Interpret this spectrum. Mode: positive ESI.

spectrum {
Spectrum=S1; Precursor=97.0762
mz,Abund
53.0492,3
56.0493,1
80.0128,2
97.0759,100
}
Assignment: Ion formula probably C5H9N2+.
